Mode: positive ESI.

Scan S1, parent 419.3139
strong (>30%): 149.0227 419.3156
medium (5-30%): 57.0726 71.0882 85.1034 127.1473 195.0403 275.1665 293.1802 314.9754 314.9934 366.3421 384.3219
weak (<5%): 363.1823
Annotation: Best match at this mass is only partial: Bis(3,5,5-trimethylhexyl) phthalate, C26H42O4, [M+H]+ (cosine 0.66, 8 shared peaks). Formula candidates: C26H43O4+, score 0.09. Fragments with one fitting formula: 127.1473 C9H19+. Elutes at 5.8 min.

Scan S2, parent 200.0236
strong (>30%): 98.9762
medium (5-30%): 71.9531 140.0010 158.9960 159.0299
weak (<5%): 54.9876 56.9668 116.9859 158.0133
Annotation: Probably not a sample metabolite as such: calcium adduct ion, CaC6H10NO4+. Estimated probability 0.80. Elutes at 2.3 min.

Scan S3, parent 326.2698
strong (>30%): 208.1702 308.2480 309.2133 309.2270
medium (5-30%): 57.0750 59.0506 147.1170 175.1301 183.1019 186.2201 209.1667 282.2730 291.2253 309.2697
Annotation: Unassigned. Elutes at 2.4 min.

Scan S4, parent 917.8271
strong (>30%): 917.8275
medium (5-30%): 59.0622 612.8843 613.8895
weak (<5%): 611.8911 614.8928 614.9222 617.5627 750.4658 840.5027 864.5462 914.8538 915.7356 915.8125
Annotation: Ion formula probably C57H109N2O6+. Another ion of the same compound would help confirm this. Elutes at 10.7 min.

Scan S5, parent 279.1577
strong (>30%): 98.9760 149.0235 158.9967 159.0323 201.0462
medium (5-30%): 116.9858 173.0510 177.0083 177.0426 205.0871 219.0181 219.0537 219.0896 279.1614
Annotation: Probably not a sample metabolite as such: calcium adduct ion, CaC10H27N2O4+. Estimated probability 0.73. Elutes at 5.8 min.

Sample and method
Organism or sample type: Homo sapiens
Study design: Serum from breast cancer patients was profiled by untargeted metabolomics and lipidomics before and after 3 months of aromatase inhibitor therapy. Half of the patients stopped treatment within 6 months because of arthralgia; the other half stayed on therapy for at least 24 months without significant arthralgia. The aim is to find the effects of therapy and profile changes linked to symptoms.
Sample: run type: standard; method: positive mode; material: lipid standards
Dataset: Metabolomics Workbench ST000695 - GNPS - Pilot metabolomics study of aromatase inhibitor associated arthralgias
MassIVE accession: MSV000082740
